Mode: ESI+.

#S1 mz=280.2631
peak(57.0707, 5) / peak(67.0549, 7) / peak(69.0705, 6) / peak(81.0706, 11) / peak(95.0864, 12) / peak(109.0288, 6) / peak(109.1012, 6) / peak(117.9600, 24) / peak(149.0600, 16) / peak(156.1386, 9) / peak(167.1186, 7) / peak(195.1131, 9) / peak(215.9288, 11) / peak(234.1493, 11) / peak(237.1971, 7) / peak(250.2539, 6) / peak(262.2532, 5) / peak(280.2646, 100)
Tentative composition C18H34NO+. Retention 12.6 min.

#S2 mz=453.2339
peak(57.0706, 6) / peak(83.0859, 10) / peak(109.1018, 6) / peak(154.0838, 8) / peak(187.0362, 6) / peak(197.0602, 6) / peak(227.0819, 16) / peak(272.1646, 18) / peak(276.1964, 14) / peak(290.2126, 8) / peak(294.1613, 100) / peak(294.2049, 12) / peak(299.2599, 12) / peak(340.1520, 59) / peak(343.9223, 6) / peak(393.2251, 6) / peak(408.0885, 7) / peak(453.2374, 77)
By mass alone: 109.1018 C8H13+, 83.0859 C6H11+, 57.0706 C4H9+. Retention 12.6 min.

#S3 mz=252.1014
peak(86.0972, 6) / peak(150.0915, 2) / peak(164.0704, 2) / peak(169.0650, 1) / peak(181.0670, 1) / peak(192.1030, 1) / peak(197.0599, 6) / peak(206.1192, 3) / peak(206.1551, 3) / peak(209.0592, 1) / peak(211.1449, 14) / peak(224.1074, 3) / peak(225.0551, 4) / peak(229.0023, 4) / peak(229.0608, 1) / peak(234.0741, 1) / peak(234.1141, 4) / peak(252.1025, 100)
Losses from the precursor: CO to 224.1074. By mass alone: 86.0972 C5H12N+. Often a marker: 86.0972 (leucine or isoleucine immonium); isomers are possible. Retention 12.6 min.

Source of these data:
Source given for the study: cereal vinegar sediment (food)
Instrument: Q Exactive HF-X
Extract: 80% methanol
Material: cereal vinegar sediment
Method: positive mode, HSS T3, Q Exactive HF-X
Title: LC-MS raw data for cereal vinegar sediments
